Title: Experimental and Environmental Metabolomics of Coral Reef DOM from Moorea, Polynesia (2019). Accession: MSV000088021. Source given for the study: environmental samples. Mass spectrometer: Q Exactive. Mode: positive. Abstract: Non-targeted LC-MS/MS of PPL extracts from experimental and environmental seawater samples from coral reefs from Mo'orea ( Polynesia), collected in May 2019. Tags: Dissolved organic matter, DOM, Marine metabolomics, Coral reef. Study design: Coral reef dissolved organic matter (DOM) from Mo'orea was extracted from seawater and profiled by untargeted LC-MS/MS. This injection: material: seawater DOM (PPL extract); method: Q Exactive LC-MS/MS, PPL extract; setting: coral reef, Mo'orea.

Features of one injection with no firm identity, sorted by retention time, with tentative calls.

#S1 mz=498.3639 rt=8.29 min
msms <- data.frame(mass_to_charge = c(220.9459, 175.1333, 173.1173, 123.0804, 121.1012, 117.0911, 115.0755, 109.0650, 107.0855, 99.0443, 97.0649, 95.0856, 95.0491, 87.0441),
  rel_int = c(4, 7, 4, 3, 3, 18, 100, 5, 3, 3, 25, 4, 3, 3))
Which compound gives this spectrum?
C24H52NO9+; most likely C24H48O9 as [M+NH4]+. No structure assigned.
Assigned peaks: 95.0856 C7H11+; 97.0649 C6H9O+; 109.0650 C7H9O+; 115.0755 C6H11O2+; 117.0911 C6H13O2+; 173.1173 C9H17O3+; 175.1333 C9H19O3+

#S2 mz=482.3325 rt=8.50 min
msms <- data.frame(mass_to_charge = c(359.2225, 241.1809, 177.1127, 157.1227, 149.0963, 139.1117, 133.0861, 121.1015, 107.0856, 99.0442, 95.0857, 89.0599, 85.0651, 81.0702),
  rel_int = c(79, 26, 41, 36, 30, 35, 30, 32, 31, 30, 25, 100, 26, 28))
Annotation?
Ion formula probably C23H48NO9+.
Assigned peaks: 81.0702 C6H9+; 85.0651 C5H9O+; 89.0599 C4H9O2+; 95.0857 C7H11+; 99.0442 C5H7O2+; 107.0856 C8H11+; 121.1015 C9H13+; 133.0861 C6H13O3+; 139.1117 C9H15O+; 149.0963 C10H13O+; 157.1227 C9H17O2+; 177.1127 C8H17O4+; 241.1809 C14H25O3+

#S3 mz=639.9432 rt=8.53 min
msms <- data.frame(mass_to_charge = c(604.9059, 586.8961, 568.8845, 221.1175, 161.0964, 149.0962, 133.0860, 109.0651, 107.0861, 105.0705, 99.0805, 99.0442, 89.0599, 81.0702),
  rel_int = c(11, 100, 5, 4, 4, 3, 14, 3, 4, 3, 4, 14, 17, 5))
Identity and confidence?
Neutral losses: H2O + NH3 to 604.9059. Small ions: 133.0860 C6H13O3+, 99.0442 C5H7O2+, 89.0599 C4H9O2+. Often a marker: 89.0599 (polyethylene glycol unit); isomers are possible. No confident formula. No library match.

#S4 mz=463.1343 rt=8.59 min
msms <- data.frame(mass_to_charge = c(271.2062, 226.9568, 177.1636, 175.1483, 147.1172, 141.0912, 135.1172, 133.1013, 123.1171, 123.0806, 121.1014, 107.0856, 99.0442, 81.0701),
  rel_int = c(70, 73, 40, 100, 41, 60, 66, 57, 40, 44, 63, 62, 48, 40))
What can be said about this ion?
Small ions: 147.1172 C11H15+, 141.0912 C8H13O2+, 135.1172 C10H15+, 133.1013 C10H13+, 123.1171 C9H15+, 123.0806 C8H11O+, 121.1014 C9H13+, 107.0856 C8H11+, 99.0442 C5H7O2+, 81.0701 C6H9+. No confident formula. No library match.

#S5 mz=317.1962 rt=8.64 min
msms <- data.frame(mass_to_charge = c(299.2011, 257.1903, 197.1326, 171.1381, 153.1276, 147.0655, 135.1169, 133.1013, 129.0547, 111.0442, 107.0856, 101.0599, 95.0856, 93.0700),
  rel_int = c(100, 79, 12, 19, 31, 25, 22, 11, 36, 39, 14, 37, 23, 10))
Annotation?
C16H29O6+; most likely C16H28O6 as [M+H]+. No structure assigned.
Assigned peaks: 93.0700 C7H9+; 95.0856 C7H11+; 101.0599 C5H9O2+; 107.0856 C8H11+; 111.0442 C6H7O2+; 129.0547 C6H9O3+; 133.1013 C10H13+; 135.1169 C10H15+; 147.0655 C6H11O4+; 153.1276 C10H17O+; 171.1381 C10H19O2+; 197.1326 C15H17+

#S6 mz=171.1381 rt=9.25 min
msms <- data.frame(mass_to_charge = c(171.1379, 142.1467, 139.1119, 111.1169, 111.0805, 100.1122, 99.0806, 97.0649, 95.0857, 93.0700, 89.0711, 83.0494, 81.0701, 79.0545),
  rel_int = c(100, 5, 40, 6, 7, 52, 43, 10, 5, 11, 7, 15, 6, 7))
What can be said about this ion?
C10H19O2+; most likely C10H18O2 as [M+H]+. No structure assigned.
Assigned peaks: 79.0545 C6H7+ loss of C4H12O2; 81.0701 C6H9+ loss of C4H10O2; 83.0494 C5H7O+ loss of C5H12O; 93.0700 C7H9+ loss of C3H10O2; 95.0857 C7H11+ loss of C3H8O2; 97.0649 C6H9O+ loss of C4H10O; 99.0806 C6H11O+ loss of C4H8O; 111.0805 C7H11O+ loss of C3H8O; 111.1169 C8H15+ loss of C2H4O2; 139.1119 C9H15O+ loss of CH4O; 171.1379 C10H19O2+ precursor

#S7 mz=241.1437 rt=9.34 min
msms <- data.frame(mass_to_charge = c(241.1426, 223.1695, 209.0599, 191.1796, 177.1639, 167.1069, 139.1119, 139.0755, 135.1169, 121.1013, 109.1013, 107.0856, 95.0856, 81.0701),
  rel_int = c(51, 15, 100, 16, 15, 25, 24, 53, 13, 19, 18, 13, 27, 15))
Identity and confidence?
Ion formula probably C13H21O4+.
Assigned peaks: 81.0701 C6H9+; 95.0856 C7H11+; 107.0856 C8H11+; 109.1013 C8H13+; 121.1013 C9H13+; 135.1169 C10H15+; 139.0755 C8H11O2+; 139.1119 C9H15O+; 167.1069 C10H15O2+ loss of C3H6O2; 241.1426 C13H21O4+ precursor

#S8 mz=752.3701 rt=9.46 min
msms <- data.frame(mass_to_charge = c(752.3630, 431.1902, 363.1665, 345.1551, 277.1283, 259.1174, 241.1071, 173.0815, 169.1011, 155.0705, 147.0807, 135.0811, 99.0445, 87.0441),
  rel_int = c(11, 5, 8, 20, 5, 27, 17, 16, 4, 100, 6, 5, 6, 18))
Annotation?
Ranked ion formulas (unconfirmed): C34H58NO17+ (score 0.85, explains 97%). Top candidate: [M+NH4]+ of C34H54O17. Under C34H58NO17+: fragments: 431.1902 C20H31O10+, 363.1665 C16H27O9+, 345.1551 C16H25O8+, 277.1283 C12H21O7+, 259.1174 C12H19O6+, 241.1071 C12H17O5+, 173.0815 C8H13O4+, 169.1011 C13H13+, 155.0705 C8H11O3+, 147.0807 C10H11O+, 135.0811 C9H11O+, 99.0445 C5H7O2+, 87.0441 C4H7O2+. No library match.

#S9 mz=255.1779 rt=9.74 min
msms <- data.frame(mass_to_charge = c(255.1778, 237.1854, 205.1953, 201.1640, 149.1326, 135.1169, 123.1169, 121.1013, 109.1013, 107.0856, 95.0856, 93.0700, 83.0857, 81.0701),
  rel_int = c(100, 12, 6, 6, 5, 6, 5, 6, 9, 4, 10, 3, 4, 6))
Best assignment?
Ion formula probably C15H27OS+. A better scan would help confirm this.
Assigned peaks: 81.0701 C6H9+; 83.0857 C6H11+; 93.0700 C7H9+; 95.0856 C7H11+; 107.0856 C8H11+; 109.1013 C8H13+; 121.1013 C9H13+; 123.1169 C9H15+; 135.1169 C10H15+; 149.1326 C11H17+; 201.1640 C15H21+ loss of H6OS; 205.1953 C15H25+ loss of H2OS; 255.1778 C15H27OS+ precursor

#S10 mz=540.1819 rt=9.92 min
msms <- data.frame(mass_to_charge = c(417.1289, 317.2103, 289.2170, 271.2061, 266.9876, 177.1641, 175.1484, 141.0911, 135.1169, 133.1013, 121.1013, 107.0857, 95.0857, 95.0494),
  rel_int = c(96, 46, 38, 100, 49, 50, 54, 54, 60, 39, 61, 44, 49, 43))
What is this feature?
Small ions: 141.0911 C8H13O2+, 135.1169 C10H15+, 133.1013 C10H13+, 121.1013 C9H13+, 107.0857 C8H11+, 95.0857 C7H11+, 95.0494 C6H7O+. Ranked ion formulas (unconfirmed): C23H30N3O12+ (score 0.16, explains 95%). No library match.

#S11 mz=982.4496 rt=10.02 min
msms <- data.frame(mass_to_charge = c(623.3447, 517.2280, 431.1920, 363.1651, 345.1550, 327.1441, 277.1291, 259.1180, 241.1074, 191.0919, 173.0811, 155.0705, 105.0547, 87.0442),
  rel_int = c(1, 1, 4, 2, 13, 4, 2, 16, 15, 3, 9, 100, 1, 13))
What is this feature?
C44H72NO23+; most likely C44H68O23 as [M+NH4]+. No structure assigned.
Assigned peaks: 87.0442 C4H7O2+; 155.0705 C8H11O3+; 173.0811 C8H13O4+; 241.1074 C12H17O5+; 259.1180 C12H19O6+; 345.1550 C16H25O8+; 431.1920 C20H31O10+
Chance of each structure for C44H68O23 [M+NH4]+: 0.20 CC(O)CC(=O)OC(C)CC(=O)OC(C)CC(=O)OC(C)CC(=O)OC(C)CC(=O)OC(C)CC(=O)OC(C)CC(=O)OC(C)CC(=O)OC(C)CC(=O)OC(C)CC(=O)OC(C)CC(=O)O (in silico); 0.80 not listed

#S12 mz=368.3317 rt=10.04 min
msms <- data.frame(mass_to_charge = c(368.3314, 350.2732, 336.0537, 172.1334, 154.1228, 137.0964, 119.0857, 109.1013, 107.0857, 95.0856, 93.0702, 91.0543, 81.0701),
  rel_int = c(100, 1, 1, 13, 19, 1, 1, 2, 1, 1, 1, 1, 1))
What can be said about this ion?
Small ions: 154.1228 C9H16NO+, 119.0857 C9H11+, 109.1013 C8H13+, 95.0856 C7H11+, 91.0543 C7H7+. No confident formula. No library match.

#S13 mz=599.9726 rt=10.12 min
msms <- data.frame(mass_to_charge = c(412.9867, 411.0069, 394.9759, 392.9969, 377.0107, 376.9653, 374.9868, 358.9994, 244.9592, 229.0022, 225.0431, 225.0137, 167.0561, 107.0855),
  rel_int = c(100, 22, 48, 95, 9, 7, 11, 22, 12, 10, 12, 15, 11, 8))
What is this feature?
Small ions: 107.0855 C8H11+. No confident formula. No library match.

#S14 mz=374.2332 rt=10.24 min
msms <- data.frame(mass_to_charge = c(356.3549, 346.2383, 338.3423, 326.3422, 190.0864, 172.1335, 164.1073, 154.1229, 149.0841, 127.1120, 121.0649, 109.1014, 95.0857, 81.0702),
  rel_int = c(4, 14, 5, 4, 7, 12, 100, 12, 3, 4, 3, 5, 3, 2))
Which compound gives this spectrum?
Ion formula probably C22H32NO4+. This ion alone may not settle the call.
Assigned peaks: 109.1014 C8H13+; 127.1120 C8H15O+; 154.1229 C9H16NO+; 164.1073 C10H14NO+; 172.1335 C9H18NO2+; 190.0864 C11H12NO2+; 346.2383 C21H32NO3+ loss of CO

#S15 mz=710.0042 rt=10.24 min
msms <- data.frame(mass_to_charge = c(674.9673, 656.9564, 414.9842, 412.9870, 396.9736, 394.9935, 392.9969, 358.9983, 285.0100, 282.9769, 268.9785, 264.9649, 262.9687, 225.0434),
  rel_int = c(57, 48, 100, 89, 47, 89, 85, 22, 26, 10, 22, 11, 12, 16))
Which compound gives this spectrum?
Neutral losses: H2O + NH3 to 674.9673. No confident formula. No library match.
